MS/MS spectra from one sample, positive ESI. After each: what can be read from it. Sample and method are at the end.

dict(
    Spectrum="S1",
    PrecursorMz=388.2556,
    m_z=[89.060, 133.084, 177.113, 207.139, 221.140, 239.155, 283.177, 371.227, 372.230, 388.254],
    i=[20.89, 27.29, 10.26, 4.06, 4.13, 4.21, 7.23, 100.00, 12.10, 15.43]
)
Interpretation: Fragments with one fitting formula: 89.060 C4H9O2+. Commonly read as 89.060 (polyethylene glycol unit), though other structures fit. No confident formula. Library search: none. Elutes at 6.6 min.

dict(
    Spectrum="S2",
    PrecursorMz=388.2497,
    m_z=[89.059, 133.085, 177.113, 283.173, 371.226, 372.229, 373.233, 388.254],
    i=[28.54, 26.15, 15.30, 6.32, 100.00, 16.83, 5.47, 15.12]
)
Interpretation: Fragments with one fitting formula: 89.059 C4H9O2+. Commonly read as 89.059 (polyethylene glycol unit), though other structures fit. Candidate ion formulas, none certain: C20H38NO4S+, score 0.21. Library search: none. Elutes at 6.7 min.

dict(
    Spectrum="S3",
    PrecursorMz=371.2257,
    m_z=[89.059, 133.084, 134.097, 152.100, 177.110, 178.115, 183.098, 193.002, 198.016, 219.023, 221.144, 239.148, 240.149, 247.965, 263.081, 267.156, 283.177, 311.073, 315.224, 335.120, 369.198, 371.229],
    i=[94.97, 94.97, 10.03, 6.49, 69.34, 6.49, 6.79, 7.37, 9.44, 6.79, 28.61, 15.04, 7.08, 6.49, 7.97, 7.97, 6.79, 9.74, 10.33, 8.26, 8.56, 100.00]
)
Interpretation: Fragments with one fitting formula: 134.097 C9H12N+, 89.059 C4H9O2+. Commonly read as 89.059 (polyethylene glycol unit), though other structures fit. No confident formula. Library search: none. Elutes at 6.8 min.

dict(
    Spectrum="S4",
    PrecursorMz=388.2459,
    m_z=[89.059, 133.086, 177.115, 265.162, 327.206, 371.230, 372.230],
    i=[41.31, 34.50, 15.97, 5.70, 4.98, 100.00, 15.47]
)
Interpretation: Fragments with one fitting formula: 133.086 C6H13O3+, 89.059 C4H9O2+. Commonly read as 133.086 (polyethylene glycol unit), 89.059 (polyethylene glycol unit), though other structures fit. No confident formula. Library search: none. Elutes at 7.0 min.

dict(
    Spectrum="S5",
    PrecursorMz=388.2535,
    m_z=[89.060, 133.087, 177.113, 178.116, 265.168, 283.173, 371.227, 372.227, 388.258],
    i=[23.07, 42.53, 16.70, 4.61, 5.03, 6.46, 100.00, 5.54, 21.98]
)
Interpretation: Losses from the precursor: NH3 to 371.227. Fragments with one fitting formula: 89.060 C4H9O2+. Commonly read as 89.060 (polyethylene glycol unit), though other structures fit. No confident formula. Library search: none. Elutes at 7.1 min.

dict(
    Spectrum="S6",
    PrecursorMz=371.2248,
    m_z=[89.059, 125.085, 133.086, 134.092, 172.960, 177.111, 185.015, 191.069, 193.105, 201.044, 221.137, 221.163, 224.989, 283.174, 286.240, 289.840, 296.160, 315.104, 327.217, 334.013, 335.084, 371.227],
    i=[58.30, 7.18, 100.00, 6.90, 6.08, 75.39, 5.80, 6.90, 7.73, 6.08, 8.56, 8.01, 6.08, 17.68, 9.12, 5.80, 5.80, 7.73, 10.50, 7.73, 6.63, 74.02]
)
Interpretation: Fragments with one fitting formula: 133.086 C6H13O3+, 89.059 C4H9O2+. Commonly read as 133.086 (polyethylene glycol unit), 89.059 (polyethylene glycol unit), though other structures fit. No confident formula. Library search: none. Elutes at 7.2 min.

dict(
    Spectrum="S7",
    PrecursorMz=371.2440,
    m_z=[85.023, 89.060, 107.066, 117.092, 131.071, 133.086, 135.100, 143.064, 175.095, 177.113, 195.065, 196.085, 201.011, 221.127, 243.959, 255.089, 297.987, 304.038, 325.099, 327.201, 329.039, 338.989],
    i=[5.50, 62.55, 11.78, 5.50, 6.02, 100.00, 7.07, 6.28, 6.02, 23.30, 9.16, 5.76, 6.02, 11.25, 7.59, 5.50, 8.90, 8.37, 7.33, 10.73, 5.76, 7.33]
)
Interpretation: Fragments with one fitting formula: 133.086 C6H13O3+, 89.060 C4H9O2+. Commonly read as 133.086 (polyethylene glycol unit), 89.060 (polyethylene glycol unit), though other structures fit. Candidate ion formulas, none certain: C20H35O6+, score 0.11. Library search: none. Elutes at 7.3 min.

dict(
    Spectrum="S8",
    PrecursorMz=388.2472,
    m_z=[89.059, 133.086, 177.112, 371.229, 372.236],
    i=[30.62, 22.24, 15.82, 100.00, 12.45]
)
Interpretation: Fragments with one fitting formula: 133.086 C6H13O3+, 89.059 C4H9O2+. Commonly read as 133.086 (polyethylene glycol unit), 89.059 (polyethylene glycol unit), though other structures fit. No confident formula. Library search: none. Elutes at 7.3 min.

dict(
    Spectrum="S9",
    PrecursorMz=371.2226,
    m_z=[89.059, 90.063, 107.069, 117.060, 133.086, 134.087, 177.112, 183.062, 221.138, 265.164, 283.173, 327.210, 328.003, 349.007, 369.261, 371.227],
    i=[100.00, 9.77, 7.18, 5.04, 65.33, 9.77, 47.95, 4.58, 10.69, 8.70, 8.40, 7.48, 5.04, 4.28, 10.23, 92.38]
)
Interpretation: Fragments with one fitting formula: 133.086 C6H13O3+, 89.059 C4H9O2+. Commonly read as 133.086 (polyethylene glycol unit), 89.059 (polyethylene glycol unit), though other structures fit. No confident formula. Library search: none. Elutes at 7.4 min.

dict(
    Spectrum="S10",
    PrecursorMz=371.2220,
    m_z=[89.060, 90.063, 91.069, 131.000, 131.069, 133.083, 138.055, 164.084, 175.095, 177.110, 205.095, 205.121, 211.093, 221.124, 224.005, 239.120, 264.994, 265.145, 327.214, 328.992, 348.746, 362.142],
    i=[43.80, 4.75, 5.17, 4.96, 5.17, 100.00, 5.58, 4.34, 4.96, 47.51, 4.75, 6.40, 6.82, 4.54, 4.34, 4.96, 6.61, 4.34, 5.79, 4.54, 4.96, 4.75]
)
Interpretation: Fragments with one fitting formula: 138.055 C7H8NO2+, 89.060 C4H9O2+. Commonly read as 89.060 (polyethylene glycol unit), though other structures fit. No confident formula. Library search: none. Elutes at 7.5 min.

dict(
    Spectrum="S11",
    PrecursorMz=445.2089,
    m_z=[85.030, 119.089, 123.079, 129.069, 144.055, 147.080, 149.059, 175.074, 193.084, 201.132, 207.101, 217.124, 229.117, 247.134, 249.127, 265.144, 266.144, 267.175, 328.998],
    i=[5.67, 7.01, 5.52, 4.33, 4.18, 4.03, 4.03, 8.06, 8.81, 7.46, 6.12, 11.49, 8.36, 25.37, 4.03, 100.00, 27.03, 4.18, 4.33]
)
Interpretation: Tentative composition C21H33O10+. The call may need more than this one scan. Confidence 0.65. Elutes at 7.6 min.
Structure candidates for C21H32O10 [M+H]+, most likely first: 0.25 dihydrophaseic acid 4-O-glucoside, CC(C=CC1(O)C2(C)COC1(C)CC(OC1OC(CO)C(O)C(O)C1O)C2)=CC(=O)O | 0.03 CC1C2(OC3OC(CO)C(O)C(O)C3O)CC34CC(=O)OC3(CC(O)C4C)C1(C)CO2 | 0.72 none of these
Peaks: 123.079 C8H11O+ | 129.069 C10H9+ | 147.080 C10H11O+ | 149.059 C9H9O2+ | 207.101 C12H15O3+ | 249.127 C18H17O+ | 265.144 C15H21O4+ | 267.175 C19H23O+

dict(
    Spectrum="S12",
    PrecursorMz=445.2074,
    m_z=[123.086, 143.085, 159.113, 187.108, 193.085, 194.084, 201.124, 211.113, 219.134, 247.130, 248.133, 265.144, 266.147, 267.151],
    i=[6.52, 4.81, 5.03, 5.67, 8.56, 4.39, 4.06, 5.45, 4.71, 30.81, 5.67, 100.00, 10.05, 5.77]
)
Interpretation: Tentative composition C21H33O10+. The call may need more than this one scan. Confidence 0.56. Elutes at 7.9 min.
Structure candidates for C21H32O10 [M+H]+, most likely first: 0.25 dihydrophaseic acid 4-O-glucoside, CC(C=CC1(O)C2(C)COC1(C)CC(OC1OC(CO)C(O)C(O)C1O)C2)=CC(=O)O | 0.03 CC1C2(OC3OC(CO)C(O)C(O)C3O)CC34CC(=O)OC3(CC(O)C4C)C1(C)CO2 | 0.72 none of these
Peaks: 143.085 C11H11+ | 193.085 C11H13O3+ | 265.144 C15H21O4+

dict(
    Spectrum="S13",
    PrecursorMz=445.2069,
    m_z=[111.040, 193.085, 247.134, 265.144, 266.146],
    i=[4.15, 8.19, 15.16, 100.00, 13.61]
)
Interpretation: Losses from the precursor: C6H12O6 to 265.144. No confident formula. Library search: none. Elutes at 7.9 min.

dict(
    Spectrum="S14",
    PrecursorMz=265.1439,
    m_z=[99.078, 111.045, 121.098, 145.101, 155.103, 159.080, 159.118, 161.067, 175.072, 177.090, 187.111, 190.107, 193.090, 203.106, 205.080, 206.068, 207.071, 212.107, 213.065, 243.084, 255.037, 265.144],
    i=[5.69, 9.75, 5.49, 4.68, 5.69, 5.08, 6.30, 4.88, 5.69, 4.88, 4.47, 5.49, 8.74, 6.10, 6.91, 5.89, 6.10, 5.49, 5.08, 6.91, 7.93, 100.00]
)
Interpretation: Tentative composition C15H21O4+. Elutes at 8.3 min.

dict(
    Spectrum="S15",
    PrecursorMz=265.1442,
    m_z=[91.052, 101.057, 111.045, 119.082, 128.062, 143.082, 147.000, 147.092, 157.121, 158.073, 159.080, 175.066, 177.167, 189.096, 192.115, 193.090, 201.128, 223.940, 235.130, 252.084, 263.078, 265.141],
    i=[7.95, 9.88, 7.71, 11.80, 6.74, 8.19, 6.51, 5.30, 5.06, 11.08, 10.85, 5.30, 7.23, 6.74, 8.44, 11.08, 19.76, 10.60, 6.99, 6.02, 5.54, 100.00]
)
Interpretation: Losses from the precursor: CH2O2 + H2O to 201.128. Fragments with one fitting formula: 147.092 C9H11N2+, 119.082 C4H11N2O2+. No confident formula. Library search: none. Elutes at 8.3 min.

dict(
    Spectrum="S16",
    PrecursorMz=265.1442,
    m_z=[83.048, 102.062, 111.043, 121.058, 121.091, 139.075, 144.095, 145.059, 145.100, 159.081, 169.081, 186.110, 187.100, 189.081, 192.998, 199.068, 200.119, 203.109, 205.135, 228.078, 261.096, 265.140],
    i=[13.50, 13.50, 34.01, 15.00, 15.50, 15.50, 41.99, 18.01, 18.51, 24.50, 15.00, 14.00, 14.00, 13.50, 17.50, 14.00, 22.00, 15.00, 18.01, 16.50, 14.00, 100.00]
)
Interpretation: Fragments with one fitting formula: 139.075 C8H11O2+. No confident formula. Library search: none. Elutes at 8.4 min.
